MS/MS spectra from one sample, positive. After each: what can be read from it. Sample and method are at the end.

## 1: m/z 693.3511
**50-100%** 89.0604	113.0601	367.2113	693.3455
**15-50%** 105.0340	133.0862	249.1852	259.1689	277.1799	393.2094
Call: Fragments with one fitting formula: 89.0604 C4H9O2+. Formula: undetermined. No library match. RT 12.1 min.

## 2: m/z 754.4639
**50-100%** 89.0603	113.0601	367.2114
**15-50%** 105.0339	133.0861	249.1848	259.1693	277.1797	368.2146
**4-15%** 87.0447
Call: Fragments with one fitting formula: 89.0603 C4H9O2+, 87.0447 C4H7O2+. Candidate ion formulas, none certain: C40H69NO10P+, score 0.23; C38H70NNaO10P+, score 0.11. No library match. RT 12.1 min.

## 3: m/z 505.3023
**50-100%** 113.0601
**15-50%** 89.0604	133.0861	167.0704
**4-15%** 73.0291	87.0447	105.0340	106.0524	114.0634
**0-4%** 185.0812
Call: Best ion formula, uncertain: C26H41N4O6+. This spectrum alone may not be enough to confirm it. RT 12.0 min.

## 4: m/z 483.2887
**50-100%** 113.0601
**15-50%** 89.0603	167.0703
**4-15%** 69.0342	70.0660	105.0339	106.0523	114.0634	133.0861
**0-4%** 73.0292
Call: Fragments with one fitting formula: 89.0603 C4H9O2+, 70.0660 C4H8N+. Candidate ion formulas, none certain: C25H43N2O5S+, score 0.45. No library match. RT 12.0 min.

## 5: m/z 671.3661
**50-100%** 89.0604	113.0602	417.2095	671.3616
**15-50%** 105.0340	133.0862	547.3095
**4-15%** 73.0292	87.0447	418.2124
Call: Fragments with one fitting formula: 113.0602 C6H9O2+, 89.0604 C4H9O2+, 87.0447 C4H7O2+, 73.0292 C3H5O2+. Formula: undetermined. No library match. RT 11.9 min.

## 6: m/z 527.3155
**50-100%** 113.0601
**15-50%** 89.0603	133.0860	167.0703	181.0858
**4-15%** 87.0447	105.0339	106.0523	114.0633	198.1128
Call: Fragments with one fitting formula: 89.0603 C4H9O2+, 87.0447 C4H7O2+. Candidate ion formulas, none certain: C27H47N2O6S+, score 0.46. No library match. RT 12.0 min.

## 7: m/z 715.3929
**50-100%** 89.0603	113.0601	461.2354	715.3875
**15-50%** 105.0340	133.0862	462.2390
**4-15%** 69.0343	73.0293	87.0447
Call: Fragments with one fitting formula: 89.0603 C4H9O2+, 87.0447 C4H7O2+, 73.0293 C3H5O2+, 69.0343 C4H5O+. Formula: undetermined. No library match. RT 12.0 min.

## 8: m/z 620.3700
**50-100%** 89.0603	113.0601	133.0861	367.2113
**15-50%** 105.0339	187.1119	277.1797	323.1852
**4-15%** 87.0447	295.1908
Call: Fragments with one fitting formula: 89.0603 C4H9O2+, 87.0447 C4H7O2+. Candidate ion formulas, none certain: C34H55NO7P+, score 0.27. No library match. RT 12.0 min.

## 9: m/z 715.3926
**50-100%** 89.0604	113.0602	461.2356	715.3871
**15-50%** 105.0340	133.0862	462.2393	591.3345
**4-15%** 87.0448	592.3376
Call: Fragments with one fitting formula: 113.0602 C6H9O2+, 89.0604 C4H9O2+, 87.0448 C4H7O2+. Formula: undetermined. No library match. RT 12.0 min.

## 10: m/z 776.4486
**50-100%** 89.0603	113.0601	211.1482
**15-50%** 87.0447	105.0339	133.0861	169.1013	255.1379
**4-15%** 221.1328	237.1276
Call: Fragments with one fitting formula: 169.1013 C13H13+, 89.0603 C4H9O2+, 87.0447 C4H7O2+. Formula: undetermined. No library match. RT 11.9 min.

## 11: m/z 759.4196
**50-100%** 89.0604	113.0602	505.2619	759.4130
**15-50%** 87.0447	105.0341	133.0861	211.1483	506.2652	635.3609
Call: Fragments with one fitting formula: 113.0602 C6H9O2+, 89.0604 C4H9O2+, 87.0447 C4H7O2+. Formula: undetermined. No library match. RT 12.0 min.

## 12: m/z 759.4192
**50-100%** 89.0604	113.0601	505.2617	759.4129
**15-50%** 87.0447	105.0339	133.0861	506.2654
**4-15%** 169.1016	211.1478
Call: Fragments with one fitting formula: 169.1016 C13H13+, 89.0604 C4H9O2+, 87.0447 C4H7O2+. Formula: undetermined. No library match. RT 12.1 min.

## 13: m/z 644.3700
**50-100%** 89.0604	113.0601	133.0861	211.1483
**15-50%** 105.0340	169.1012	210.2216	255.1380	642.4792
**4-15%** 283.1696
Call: Fragments with one fitting formula: 169.1012 C13H13+, 89.0604 C4H9O2+. Candidate ion formulas, none certain: C29H60NO10P2+, score 0.34. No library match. RT 11.9 min.

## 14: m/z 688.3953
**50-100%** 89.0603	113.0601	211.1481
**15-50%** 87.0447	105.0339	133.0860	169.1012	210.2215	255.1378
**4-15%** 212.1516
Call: Fragments with one fitting formula: 169.1012 C13H13+, 89.0603 C4H9O2+, 87.0447 C4H7O2+. Formula: undetermined. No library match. RT 12.0 min.

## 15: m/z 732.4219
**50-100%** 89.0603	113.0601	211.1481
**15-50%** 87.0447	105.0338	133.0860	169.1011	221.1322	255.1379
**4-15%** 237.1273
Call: Fragments with one fitting formula: 169.1011 C13H13+, 89.0603 C4H9O2+, 87.0447 C4H7O2+. Formula: undetermined. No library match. RT 12.0 min.

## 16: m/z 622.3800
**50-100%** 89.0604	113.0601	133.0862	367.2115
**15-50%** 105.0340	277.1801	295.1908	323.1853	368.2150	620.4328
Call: Fragments with one fitting formula: 89.0604 C4H9O2+. Formula: undetermined. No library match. RT 11.9 min.

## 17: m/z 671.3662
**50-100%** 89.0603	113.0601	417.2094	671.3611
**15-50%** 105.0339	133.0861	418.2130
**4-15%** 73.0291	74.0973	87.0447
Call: Fragments with one fitting formula: 89.0603 C4H9O2+, 87.0447 C4H7O2+, 74.0973 C4H12N+, 73.0291 C3H5O2+. Formula: undetermined. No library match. RT 12.0 min.

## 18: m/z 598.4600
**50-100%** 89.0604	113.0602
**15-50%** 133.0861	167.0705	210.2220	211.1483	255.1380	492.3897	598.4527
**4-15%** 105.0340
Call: Fragments with one fitting formula: 113.0602 C6H9O2+, 89.0604 C4H9O2+. Formula: undetermined. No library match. RT 11.9 min.

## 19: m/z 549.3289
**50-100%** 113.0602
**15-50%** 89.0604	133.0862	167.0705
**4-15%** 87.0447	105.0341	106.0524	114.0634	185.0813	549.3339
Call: Fragments with one fitting formula: 113.0602 C6H9O2+, 89.0604 C4H9O2+, 87.0447 C4H7O2+. Formula: undetermined. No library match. RT 11.9 min.

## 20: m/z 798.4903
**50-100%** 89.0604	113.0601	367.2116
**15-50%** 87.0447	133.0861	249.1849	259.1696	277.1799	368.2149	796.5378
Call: Fragments with one fitting formula: 89.0604 C4H9O2+, 87.0447 C4H7O2+. Formula: undetermined. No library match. RT 11.9 min.

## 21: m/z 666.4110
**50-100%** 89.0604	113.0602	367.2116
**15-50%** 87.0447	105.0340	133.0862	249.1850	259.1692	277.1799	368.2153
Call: Fragments with one fitting formula: 113.0602 C6H9O2+, 89.0604 C4H9O2+, 87.0447 C4H7O2+. Formula: undetermined. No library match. RT 12.1 min.

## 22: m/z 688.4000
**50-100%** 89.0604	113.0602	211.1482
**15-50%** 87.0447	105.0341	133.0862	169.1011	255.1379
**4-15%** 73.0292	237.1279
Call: Fragments with one fitting formula: 169.1011 C13H13+, 113.0602 C6H9O2+, 89.0604 C4H9O2+, 87.0447 C4H7O2+, 73.0292 C3H5O2+. Formula: undetermined. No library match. RT 11.9 min.

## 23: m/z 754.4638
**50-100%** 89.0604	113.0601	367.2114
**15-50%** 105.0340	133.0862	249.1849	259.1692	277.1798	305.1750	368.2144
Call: Fragments with one fitting formula: 89.0604 C4H9O2+. Candidate ion formulas, none certain: C38H70NNaO10P+, score 0.08. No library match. RT 12.0 min.

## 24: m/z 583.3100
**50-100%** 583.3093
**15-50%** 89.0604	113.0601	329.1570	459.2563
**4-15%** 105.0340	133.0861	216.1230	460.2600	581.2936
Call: Fragments with one fitting formula: 89.0604 C4H9O2+. Formula: undetermined. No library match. RT 12.1 min.

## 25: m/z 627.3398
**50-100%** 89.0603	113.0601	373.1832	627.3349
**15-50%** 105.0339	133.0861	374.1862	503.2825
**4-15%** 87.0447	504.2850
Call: Fragments with one fitting formula: 89.0603 C4H9O2+, 87.0447 C4H7O2+. Formula: undetermined. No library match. RT 12.1 min.

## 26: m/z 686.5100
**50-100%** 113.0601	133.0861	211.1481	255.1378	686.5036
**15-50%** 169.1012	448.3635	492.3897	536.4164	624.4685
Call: Fragments with one fitting formula: 169.1012 C13H13+. Formula: undetermined. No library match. RT 11.9 min.

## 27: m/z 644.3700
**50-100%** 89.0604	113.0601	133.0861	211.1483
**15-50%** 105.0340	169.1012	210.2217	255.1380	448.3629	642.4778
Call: Fragments with one fitting formula: 169.1012 C13H13+, 113.0601 C6H9O2+, 89.0604 C4H9O2+. Formula: undetermined. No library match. RT 12.0 min.

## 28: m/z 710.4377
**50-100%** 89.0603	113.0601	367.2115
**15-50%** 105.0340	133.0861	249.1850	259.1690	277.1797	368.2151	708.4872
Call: Fragments with one fitting formula: 89.0603 C4H9O2+. Formula: undetermined. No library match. RT 12.0 min.

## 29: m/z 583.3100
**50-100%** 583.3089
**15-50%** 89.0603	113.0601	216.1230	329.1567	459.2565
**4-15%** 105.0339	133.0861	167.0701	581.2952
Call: Fragments with one fitting formula: 89.0603 C4H9O2+. Formula: undetermined. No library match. RT 12.0 min.

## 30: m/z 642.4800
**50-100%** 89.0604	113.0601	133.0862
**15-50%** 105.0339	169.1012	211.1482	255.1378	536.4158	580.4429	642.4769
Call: Best ion formula, uncertain: C32H68NO11+. This spectrum alone may not be enough to confirm it. RT 11.9 min.

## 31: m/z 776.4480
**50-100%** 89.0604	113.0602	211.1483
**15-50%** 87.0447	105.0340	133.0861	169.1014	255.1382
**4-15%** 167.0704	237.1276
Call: Fragments with one fitting formula: 169.1014 C13H13+, 113.0602 C6H9O2+, 89.0604 C4H9O2+, 87.0447 C4H7O2+. Formula: undetermined. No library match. RT 12.1 min.

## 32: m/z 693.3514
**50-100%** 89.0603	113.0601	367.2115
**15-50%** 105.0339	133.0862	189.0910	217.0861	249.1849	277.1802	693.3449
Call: Fragments with one fitting formula: 89.0603 C4H9O2+. Formula: undetermined. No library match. RT 11.9 min.

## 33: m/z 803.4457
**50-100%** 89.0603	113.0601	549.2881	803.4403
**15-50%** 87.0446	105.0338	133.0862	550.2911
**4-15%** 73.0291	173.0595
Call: Fragments with one fitting formula: 89.0603 C4H9O2+, 87.0446 C4H7O2+, 73.0291 C3H5O2+. Formula: undetermined. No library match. RT 12.1 min.

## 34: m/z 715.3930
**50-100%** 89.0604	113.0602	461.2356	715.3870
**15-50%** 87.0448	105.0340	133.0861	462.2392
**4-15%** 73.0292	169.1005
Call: Fragments with one fitting formula: 113.0602 C6H9O2+, 89.0604 C4H9O2+, 87.0448 C4H7O2+, 73.0292 C3H5O2+. Formula: undetermined. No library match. RT 11.9 min.

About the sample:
Source: Theonella swinhoei
Instrument: Q Exactive
Study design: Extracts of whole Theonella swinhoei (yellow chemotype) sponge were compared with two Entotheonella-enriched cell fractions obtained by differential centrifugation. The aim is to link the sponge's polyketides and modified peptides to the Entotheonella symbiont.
Sample: strain: yellow chemotype
Title: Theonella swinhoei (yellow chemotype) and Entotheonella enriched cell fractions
